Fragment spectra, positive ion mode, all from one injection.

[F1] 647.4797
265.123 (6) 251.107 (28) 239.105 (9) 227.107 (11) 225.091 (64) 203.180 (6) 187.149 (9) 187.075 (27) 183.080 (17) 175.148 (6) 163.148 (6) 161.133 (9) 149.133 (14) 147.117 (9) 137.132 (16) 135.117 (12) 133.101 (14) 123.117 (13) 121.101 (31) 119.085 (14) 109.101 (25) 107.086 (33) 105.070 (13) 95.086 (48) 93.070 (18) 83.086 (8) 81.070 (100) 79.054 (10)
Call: Ion formula probably C46H63O2+. Observed at 5.7 min.
Fragment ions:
- 79.054 C6H7+
- 81.070 C6H9+
- 83.086 C6H11+
- 93.070 C7H9+
- 95.086 C7H11+
- 105.070 C8H9+
- 107.086 C8H11+
- 109.101 C8H13+
- 119.085 C9H11+
- 121.101 C9H13+
- 123.117 C9H15+
- 133.101 C10H13+
- 135.117 C10H15+
- 137.132 C10H17+
- 147.117 C11H15+
- 149.133 C11H17+
- 161.133 C12H17+
- 163.148 C12H19+
- 175.148 C13H19+
- 183.080 C13H11O+
- 187.075 C12H11O2+
- 203.180 C15H23+
- 225.091 C15H13O2+
- 227.107 C15H15O2+
- 251.107 C17H15O2+
- 265.123 C18H17O2+

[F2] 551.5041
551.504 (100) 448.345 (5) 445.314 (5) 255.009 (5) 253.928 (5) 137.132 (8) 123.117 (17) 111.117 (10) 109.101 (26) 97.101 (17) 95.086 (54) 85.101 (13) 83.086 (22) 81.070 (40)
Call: Ion formula probably C35H67O4+. Class: Glycerolipids. Observed at 5.7 min.
Fragment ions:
- 81.070 C6H9+
- 83.086 C6H11+
- 85.101 C6H13+
- 95.086 C7H11+
- 97.101 C7H13+
- 109.101 C8H13+
- 111.117 C8H15+
- 123.117 C9H15+
- 137.132 C10H17+
- 551.504 C35H67O4+ (precursor)

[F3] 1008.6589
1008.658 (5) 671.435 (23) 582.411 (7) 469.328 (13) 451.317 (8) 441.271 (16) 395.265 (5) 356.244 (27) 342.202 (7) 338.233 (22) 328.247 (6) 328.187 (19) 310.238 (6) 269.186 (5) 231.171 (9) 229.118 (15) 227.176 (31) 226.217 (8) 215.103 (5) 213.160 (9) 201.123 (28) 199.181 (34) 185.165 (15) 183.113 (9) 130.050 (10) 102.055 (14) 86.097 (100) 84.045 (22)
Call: C51H90N7O13+; most likely C51H89N7O13 as [M+H]+. No structure assigned. Class: Peptidomimetics. Observed at 5.7 min.
Fragment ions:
- 84.045 C4H6NO+
- 86.097 C5H12N+
- 102.055 C4H8NO2+
- 130.050 C5H8NO3+
- 183.113 C9H15N2O2+
- 185.165 C10H21N2O+
- 199.181 C11H23N2O+
- 201.123 C9H17N2O3+
- 213.160 C11H21N2O2+
- 226.217 C14H28NO+
- 227.176 C12H23N2O2+
- 229.118 C10H17N2O4+
- 231.171 C11H23N2O3+
- 269.186 C14H25N2O3+
- 310.238 C18H32NO3+
- 328.247 C14H30N7O2+
- 342.202 C16H28N3O5+
- 1008.658 C51H90N7O13+ (precursor)
Chance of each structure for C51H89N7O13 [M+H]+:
- CC(C)CCCCCCCCC1CC(=O)NC(CCC(=O)O)C(=O)NC(CC(C)C)C(=O)NC(CC(C)C)C(=O)NC(C(C)C)C(=O)NC(CC(=O)O)C(=O)NC(CC(C)C)C(=O)NC(C(C)C)C(=O)O1 (27%)
- CCCCCCCCCCCC1CC(=O)NC(CCC(=O)O)C(=O)NC(CC(C)C)C(=O)NC(CC(C)C)C(=O)NC(C(C)C)C(=O)NC(CC(=O)O)C(=O)NC(CC(C)C)C(=O)NC(C(C)C)C(=O)O1 (in silico) (5%)
- CCC(C)CCCCCCCC1CC(=O)NC(CCC(=O)O)C(=O)NC(CC(C)C)C(=O)NC(CC(C)C)C(=O)NC(C(C)C)C(=O)NC(CC(=O)O)C(=O)NC(CC(C)C)C(=O)NC(C(C)C)C(=O)O1 (4%)
- not listed (64%)

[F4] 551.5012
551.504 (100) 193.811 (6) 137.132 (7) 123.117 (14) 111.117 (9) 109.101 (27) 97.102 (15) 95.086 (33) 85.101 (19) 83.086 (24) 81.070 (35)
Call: Ion formula probably C35H67O4+. Class: Glycerolipids. Observed at 5.7 min.
Fragment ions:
- 81.070 C6H9+
- 83.086 C6H11+
- 85.101 C6H13+
- 95.086 C7H11+
- 97.102 C7H13+
- 109.101 C8H13+
- 111.117 C8H15+
- 123.117 C9H15+
- 137.132 C10H17+
- 551.504 C35H67O4+ (precursor)

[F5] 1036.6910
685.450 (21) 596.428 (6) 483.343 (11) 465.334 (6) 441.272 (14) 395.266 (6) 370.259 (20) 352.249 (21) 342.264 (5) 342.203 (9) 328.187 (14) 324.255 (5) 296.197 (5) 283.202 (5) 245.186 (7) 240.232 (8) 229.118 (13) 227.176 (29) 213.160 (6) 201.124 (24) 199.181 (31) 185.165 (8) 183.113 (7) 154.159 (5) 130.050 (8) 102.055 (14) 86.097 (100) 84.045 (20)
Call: C53H94N7O13+; most likely C53H93N7O13 as [M+H]+. No structure assigned. Class: Peptidomimetics. Observed at 5.7 min.
Fragment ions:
- 84.045 C4H6NO+
- 86.097 C5H12N+
- 102.055 C4H8NO2+
- 130.050 C5H8NO3+
- 154.159 C10H20N+
- 183.113 C9H15N2O2+
- 185.165 C10H21N2O+
- 199.181 C11H23N2O+
- 201.124 C9H17N2O3+
- 213.160 C11H21N2O2+
- 227.176 C12H23N2O2+
- 229.118 C10H17N2O4+
- 240.232 C15H30NO+
- 245.186 C12H25N2O3+
- 283.202 C15H27N2O3+
- 296.197 C15H26N3O3+
- 324.255 C19H34NO3+
- 342.264 C19H36NO4+
Chance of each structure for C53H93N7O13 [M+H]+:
- Surfactin C, CC(C)CCCCCCCCCC1CC(O)=NC(CCC(=O)O)C(O)=NC(CC(C)C)C(O)=NC(CC(C)C)C(O)=NC(C(C)C)C(O)=NC(CC(=O)O)C(O)=NC(CC(C)C)C(O)=NC(CC(C)C)C(=O)O1 (30%)
- CCCCCCCCCCCCC1CC(=O)NC(CCC(=O)O)C(=O)NC(CC(C)C)C(=O)NC(CC(C)C)C(=O)NC(C(C)C)C(=O)NC(CC(=O)O)C(=O)NC(CC(C)C)C(=O)NC(CC(C)C)C(=O)O1 (15%)
- CC(C)CCCCCCCCCCC1OC(=O)C(CC(C)C)NC(=O)C(CC(C)C)NC(=O)C(CC(=O)O)NC(=O)C(C(C)C)NC(=O)C(CC(C)C)NC(=O)C(CC(C)C)NC(=O)C(CCC(=O)O)NC1=O (7%)
- CCC(C)CCCCCCCCC1CC(O)=NC(CCC(=O)O)C(O)=NC(CC(C)C)C(O)=NC(CC(C)C)C(O)=NC(C(C)C)C(O)=NC(CC(=O)O)C(O)=NC(CC(C)C)C(O)=NC(CC(C)C)C(=O)O1 (6%)
- CCC(C)CCCCCCCCC1CC(=O)NC(CCC(=O)O)C(=O)NC(CC(C)C)C(=O)NC(CC(C)C)C(=O)NC(C(C)C)C(=O)NC(CC(=O)O)C(=O)NC(CC(C)C)C(=O)NC(C(C)CC)C(=O)O1 (5%)
- not listed (37%)

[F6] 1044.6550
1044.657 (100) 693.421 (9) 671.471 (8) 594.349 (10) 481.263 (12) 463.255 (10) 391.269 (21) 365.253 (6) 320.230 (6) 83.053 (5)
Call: Tentatively CC(C)CCCCCCCCCC1CC(=O)NC(CC(=O)O)C(=O)NC(CC(C)C)C(=O)NC(CC(C)C)C(=O)NC(C(C)C)C(=O)NC(C(C)C)C(=O)NC(CCC(=O)O)C(=O)NC(CC(C)C)C(=O)O1 or a related isomer (C52H91N7O13, [M+Na]+). Class: Peptidomimetics. Observed at 5.8 min.
Chance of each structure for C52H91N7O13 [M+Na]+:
- CCC(C)CCCCCCCC1CC(=O)NC(CCC(=O)O)C(=O)NC(CC(C)C)C(=O)NC(CC(C)C)C(=O)NC(C(C)C)C(=O)NC(CC(=O)O)C(=O)NC(CC(C)C)C(=O)NC(CC(C)C)C(=O)O1 (7%)
- CCC(C)C1NC(=O)C(CC(C)C)NC(=O)C(CC(=O)O)NC(=O)C(C(C)C)NC(=O)C(CC(C)C)NC(=O)C(CC(C)C)NC(=O)C(CCC(=O)O)NC(=O)CC(CCCCCCCCC(C)C)OC1=O (5%)
- Surfactin B, CC(C)CCCCCCCCC1CC(=O)NC(CCC(=O)O)C(=O)NC(CC(C)C)C(=O)NC(CC(C)C)C(=O)NC(C(C)C)C(=O)NC(CC(=O)O)C(=O)NC(CC(C)C)C(=O)NC(CC(C)C)C(=O)O1 (4%)
- CC(C)CCCCCCCCCC1CC(=O)NC(CC(=O)O)C(=O)NC(CC(C)C)C(=O)NC(CC(C)C)C(=O)NC(C(C)C)C(=O)NC(C(C)C)C(=O)NC(CCC(=O)O)C(=O)NC(CC(C)C)C(=O)O1 (3%)
- not listed (81%)

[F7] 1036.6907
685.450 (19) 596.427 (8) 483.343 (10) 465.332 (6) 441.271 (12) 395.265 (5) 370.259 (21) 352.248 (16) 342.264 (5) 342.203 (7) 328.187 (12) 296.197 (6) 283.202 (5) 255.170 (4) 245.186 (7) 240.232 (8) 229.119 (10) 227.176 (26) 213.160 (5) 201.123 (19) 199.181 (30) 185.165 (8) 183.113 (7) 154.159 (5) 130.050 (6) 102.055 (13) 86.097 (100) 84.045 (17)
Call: C53H94N7O13+; most likely C53H93N7O13 as [M+H]+. No structure assigned. Class: Peptidomimetics. Observed at 5.8 min.
Fragment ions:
- 84.045 C4H6NO+
- 86.097 C5H12N+
- 102.055 C4H8NO2+
- 130.050 C5H8NO3+
- 154.159 C10H20N+
- 183.113 C9H15N2O2+
- 185.165 C10H21N2O+
- 199.181 C11H23N2O+
- 201.123 C9H17N2O3+
- 213.160 C11H21N2O2+
- 227.176 C12H23N2O2+
- 229.119 C10H17N2O4+
- 240.232 C15H30NO+
- 245.186 C12H25N2O3+
- 255.170 C13H23N2O3+
- 283.202 C15H27N2O3+
- 296.197 C15H26N3O3+
Chance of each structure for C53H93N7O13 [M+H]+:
- Surfactin C, CC(C)CCCCCCCCCC1CC(O)=NC(CCC(=O)O)C(O)=NC(CC(C)C)C(O)=NC(CC(C)C)C(O)=NC(C(C)C)C(O)=NC(CC(=O)O)C(O)=NC(CC(C)C)C(O)=NC(CC(C)C)C(=O)O1 (30%)
- CCCCCCCCCCCCC1CC(=O)NC(CCC(=O)O)C(=O)NC(CC(C)C)C(=O)NC(CC(C)C)C(=O)NC(C(C)C)C(=O)NC(CC(=O)O)C(=O)NC(CC(C)C)C(=O)NC(CC(C)C)C(=O)O1 (15%)
- CC(C)CCCCCCCCCCC1OC(=O)C(CC(C)C)NC(=O)C(CC(C)C)NC(=O)C(CC(=O)O)NC(=O)C(C(C)C)NC(=O)C(CC(C)C)NC(=O)C(CC(C)C)NC(=O)C(CCC(=O)O)NC1=O (7%)
- CCC(C)CCCCCCCCC1CC(O)=NC(CCC(=O)O)C(O)=NC(CC(C)C)C(O)=NC(CC(C)C)C(O)=NC(C(C)C)C(O)=NC(CC(=O)O)C(O)=NC(CC(C)C)C(O)=NC(CC(C)C)C(=O)O1 (6%)
- CCC(C)CCCCCCCCC1CC(=O)NC(CCC(=O)O)C(=O)NC(CC(C)C)C(=O)NC(CC(C)C)C(=O)NC(C(C)C)C(=O)NC(CC(=O)O)C(=O)NC(CC(C)C)C(=O)NC(C(C)CC)C(=O)O1 (5%)
- not listed (37%)

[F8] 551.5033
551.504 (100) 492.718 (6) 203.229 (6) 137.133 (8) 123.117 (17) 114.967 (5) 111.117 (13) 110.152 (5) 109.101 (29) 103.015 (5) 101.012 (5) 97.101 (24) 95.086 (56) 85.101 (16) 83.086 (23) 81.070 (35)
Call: Ion formula probably C35H67O4+. Observed at 5.9 min.
Fragment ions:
- 81.070 C6H9+
- 83.086 C6H11+
- 85.101 C6H13+
- 95.086 C7H11+
- 97.101 C7H13+
- 109.101 C8H13+
- 111.117 C8H15+
- 123.117 C9H15+
- 137.133 C10H17+
- 551.504 C35H67O4+ (precursor)

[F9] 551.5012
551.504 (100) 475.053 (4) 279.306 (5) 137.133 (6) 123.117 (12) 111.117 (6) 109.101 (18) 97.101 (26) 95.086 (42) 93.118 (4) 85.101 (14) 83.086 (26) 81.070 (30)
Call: Ion formula probably C35H67O4+. Observed at 5.9 min.
Fragment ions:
- 81.070 C6H9+
- 83.086 C6H11+
- 85.101 C6H13+
- 95.086 C7H11+
- 97.101 C7H13+
- 109.101 C8H13+
- 111.117 C8H15+
- 123.117 C9H15+
- 137.133 C10H17+
- 279.306 C20H39+
- 551.504 C35H67O4+ (precursor)

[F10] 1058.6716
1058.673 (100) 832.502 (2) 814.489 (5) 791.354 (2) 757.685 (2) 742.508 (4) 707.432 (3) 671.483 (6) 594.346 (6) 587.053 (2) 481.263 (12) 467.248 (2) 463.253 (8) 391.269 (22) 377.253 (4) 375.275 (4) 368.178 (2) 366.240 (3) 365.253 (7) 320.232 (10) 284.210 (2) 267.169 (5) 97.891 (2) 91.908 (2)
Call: C53H93N7NaO13+; most likely C53H93N7O13 as [M+Na]+. No structure assigned. Class: Peptidomimetics. Observed at 5.9 min.
Fragment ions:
- 267.169 C12H24N2NaO3+
- 284.210 C16H27N3Na+
- 320.232 C16H31N3NaO2+
- 1058.673 C53H93N7NaO13+ (precursor)
Chance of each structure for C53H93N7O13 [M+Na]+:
- Surfactin C, CC(C)CCCCCCCCCC1CC(O)=NC(CCC(=O)O)C(O)=NC(CC(C)C)C(O)=NC(CC(C)C)C(O)=NC(C(C)C)C(O)=NC(CC(=O)O)C(O)=NC(CC(C)C)C(O)=NC(CC(C)C)C(=O)O1 (18%)
- CC(C)CCCCCCCCCCC1OC(=O)C(CC(C)C)NC(=O)C(CC(C)C)NC(=O)C(CC(=O)O)NC(=O)C(C(C)C)NC(=O)C(CC(C)C)NC(=O)C(CC(C)C)NC(=O)C(CCC(=O)O)NC1=O (10%)
- CCCCCCCCCCCCC1CC(=O)NC(CCC(=O)O)C(=O)NC(CC(C)C)C(=O)NC(CC(C)C)C(=O)NC(C(C)C)C(=O)NC(CC(=O)O)C(=O)NC(CC(C)C)C(=O)NC(CC(C)C)C(=O)O1 (7%)
- CCC(C)CCCCCCCCC1CC(O)=NC(CCC(=O)O)C(O)=NC(CC(C)C)C(O)=NC(CC(C)C)C(O)=NC(C(C)C)C(O)=NC(CC(=O)O)C(O)=NC(CC(C)C)C(O)=NC(CC(C)C)C(=O)O1 (6%)
- CCC(C)CCCCCCCCC1CC(=O)NC(CCC(=O)O)C(=O)NC(CC(C)C)C(=O)NC(CC(C)C)C(=O)NC(C(C)C)C(=O)NC(CC(=O)O)C(=O)NC(CC(C)C)C(=O)NC(C(C)CC)C(=O)O1 (5%)
- not listed (54%)

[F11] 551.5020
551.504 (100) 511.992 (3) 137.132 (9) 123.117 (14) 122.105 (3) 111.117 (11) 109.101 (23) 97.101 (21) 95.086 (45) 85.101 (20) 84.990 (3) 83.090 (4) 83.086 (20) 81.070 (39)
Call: Ion formula probably C35H67O4+. Class: Glycerolipids. Observed at 6.0 min.
Fragment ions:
- 81.070 C6H9+
- 83.086 C6H11+
- 85.101 C6H13+
- 95.086 C7H11+
- 97.101 C7H13+
- 109.101 C8H13+
- 111.117 C8H15+
- 123.117 C9H15+
- 137.132 C10H17+
- 551.504 C35H67O4+ (precursor)

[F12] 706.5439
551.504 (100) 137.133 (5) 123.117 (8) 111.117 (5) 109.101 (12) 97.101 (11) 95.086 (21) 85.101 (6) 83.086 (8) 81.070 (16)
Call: Small ions: 123.117 C9H15+, 109.101 C8H13+, 97.101 C7H13+, 95.086 C7H11+, 85.101 C6H13+, 83.086 C6H11+, 81.070 C6H9+. Candidate ion formulas, none certain: C38H76NO10+, score 0.29; C45H72NO5+, score 0.10. Observed at 6.0 min.

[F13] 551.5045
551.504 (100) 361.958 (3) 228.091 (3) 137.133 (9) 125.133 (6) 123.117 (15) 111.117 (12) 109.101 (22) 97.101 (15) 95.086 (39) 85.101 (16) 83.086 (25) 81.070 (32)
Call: Ion formula probably C35H67O4+. Class: Glycerolipids. Observed at 6.0 min.
Fragment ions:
- 81.070 C6H9+
- 83.086 C6H11+
- 85.101 C6H13+
- 95.086 C7H11+
- 97.101 C7H13+
- 109.101 C8H13+
- 111.117 C8H15+
- 123.117 C9H15+
- 125.133 C9H17+
- 137.133 C10H17+
- 551.504 C35H67O4+ (precursor)

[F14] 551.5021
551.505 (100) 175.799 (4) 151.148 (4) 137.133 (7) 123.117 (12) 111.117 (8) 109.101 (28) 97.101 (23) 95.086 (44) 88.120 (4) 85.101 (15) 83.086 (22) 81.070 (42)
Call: Ion formula probably C35H67O4+. Class: Glycerolipids. Observed at 6.0 min.
Fragment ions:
- 81.070 C6H9+
- 83.086 C6H11+
- 85.101 C6H13+
- 95.086 C7H11+
- 97.101 C7H13+
- 109.101 C8H13+
- 111.117 C8H15+
- 123.117 C9H15+
- 137.133 C10H17+
- 151.148 C11H19+
- 551.505 C35H67O4+ (precursor)

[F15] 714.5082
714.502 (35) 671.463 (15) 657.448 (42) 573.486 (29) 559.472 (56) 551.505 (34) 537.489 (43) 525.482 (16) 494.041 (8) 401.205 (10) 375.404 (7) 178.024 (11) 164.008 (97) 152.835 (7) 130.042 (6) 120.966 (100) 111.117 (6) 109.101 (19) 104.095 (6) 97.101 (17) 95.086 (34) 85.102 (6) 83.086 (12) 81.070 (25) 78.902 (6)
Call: Composition C37H74NNaO8P+; not identified further. Class: Glycerophospholipids. Observed at 6.0 min.
Fragment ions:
- 81.070 C6H9+
- 83.086 C6H11+
- 85.102 C6H13+
- 95.086 C7H11+
- 97.101 C7H13+
- 109.101 C8H13+
- 111.117 C8H15+
- 164.008 C2H8NNaO4P+
- 178.024 C3H10NNaO4P+
- 537.489 C34H65O4+
- 551.505 C35H67O4+
- 573.486 C35H66NaO4+
- 657.448 C34H67NaO8P+ (C3H7N lost)
- 671.463 C35H69NaO8P+ (C2H5N lost)
- 714.502 C37H74NNaO8P+ (precursor)

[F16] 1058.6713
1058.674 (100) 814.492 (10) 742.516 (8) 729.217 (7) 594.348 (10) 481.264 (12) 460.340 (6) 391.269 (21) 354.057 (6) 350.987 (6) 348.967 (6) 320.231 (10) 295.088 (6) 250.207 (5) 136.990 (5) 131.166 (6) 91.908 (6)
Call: Tentatively CCCCCCCCCCCCC1CC(=O)NC(CCC(=O)O)C(=O)NC(CC(C)C)C(=O)NC(CC(C)C)C(=O)NC(C(C)C)C(=O)NC(CC(=O)O)C(=O)NC(CC(C)C)C(=O)NC(CC(C)C)C(=O)O1 or a related isomer (C53H93N7O13, [M+Na]+). Class: Peptidomimetics. Observed at 6.0 min.
Chance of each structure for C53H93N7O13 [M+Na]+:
- CC(C)CCCCCCCCCCC1OC(=O)C(CC(C)C)NC(=O)C(CC(C)C)NC(=O)C(CC(=O)O)NC(=O)C(C(C)C)NC(=O)C(CC(C)C)NC(=O)C(CC(C)C)NC(=O)C(CCC(=O)O)NC1=O (16%)
- CCCCCCCCCCCCC1CC(=O)NC(CCC(=O)O)C(=O)NC(CC(C)C)C(=O)NC(CC(C)C)C(=O)NC(C(C)C)C(=O)NC(CC(=O)O)C(=O)NC(CC(C)C)C(=O)NC(CC(C)C)C(=O)O1 (6%)
- [Ile7]-surfactin, CCC(C)C1NC(=O)C(CC(C)C)NC(=O)C(CC(=O)O)NC(=O)C(C(C)C)NC(=O)C(CC(C)C)NC(=O)C(CC(C)C)NC(=O)C(CCC(=O)O)NC(=O)CC(CCCCCCCCCC(C)C)OC1=O (4%)
- not listed (74%)

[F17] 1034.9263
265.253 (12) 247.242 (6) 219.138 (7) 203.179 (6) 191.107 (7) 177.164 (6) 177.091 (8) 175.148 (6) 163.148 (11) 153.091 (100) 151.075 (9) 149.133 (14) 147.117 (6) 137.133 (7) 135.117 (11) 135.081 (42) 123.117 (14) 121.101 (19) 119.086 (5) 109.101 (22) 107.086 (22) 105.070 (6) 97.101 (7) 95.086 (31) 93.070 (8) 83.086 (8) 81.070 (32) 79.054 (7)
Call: Small ions: 163.148 C12H19+, 149.133 C11H17+, 147.117 C11H15+, 137.133 C10H17+, 135.117 C10H15+, 135.081 C9H11O+, 123.117 C9H15+, 121.101 C9H13+, 119.086 C9H11+, 109.101 C8H13+, 107.086 C8H11+, 105.070 C8H9+, 97.101 C7H13+, 95.086 C7H11+, 93.070 C7H9+, 83.086 C6H11+, 81.070 C6H9+, 79.054 C6H7+. Observed at 6.0 min.

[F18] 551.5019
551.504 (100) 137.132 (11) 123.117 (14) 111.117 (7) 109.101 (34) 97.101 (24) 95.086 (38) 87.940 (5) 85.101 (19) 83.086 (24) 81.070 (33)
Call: Ion formula probably C35H67O4+. Class: Glycerolipids. Observed at 6.1 min.
Fragment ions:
- 81.070 C6H9+
- 83.086 C6H11+
- 85.101 C6H13+
- 95.086 C7H11+
- 97.101 C7H13+
- 109.101 C8H13+
- 111.117 C8H15+
- 123.117 C9H15+
- 137.132 C10H17+
- 551.504 C35H67O4+ (precursor)

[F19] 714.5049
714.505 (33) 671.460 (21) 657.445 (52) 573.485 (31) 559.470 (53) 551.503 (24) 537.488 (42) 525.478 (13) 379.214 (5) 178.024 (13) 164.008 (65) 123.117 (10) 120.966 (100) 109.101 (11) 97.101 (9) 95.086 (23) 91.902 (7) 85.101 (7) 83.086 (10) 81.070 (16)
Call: Composition C37H74NNaO8P+; not identified further. Class: Glycerophospholipids. Observed at 6.1 min.
Fragment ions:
- 81.070 C6H9+
- 83.086 C6H11+
- 85.101 C6H13+
- 95.086 C7H11+
- 97.101 C7H13+
- 109.101 C8H13+
- 123.117 C9H15+
- 164.008 C2H8NNaO4P+
- 178.024 C3H10NNaO4P+
- 573.485 C35H66NaO4+
- 657.445 C34H67NaO8P+ (C3H7N lost)
- 671.460 C35H69NaO8P+ (C2H5N lost)
- 714.505 C37H74NNaO8P+ (precursor)

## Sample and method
Species: Bacillus subtilis
Instrument: Q Exactive
Dataset: Bacillus-Fungus interaction IV
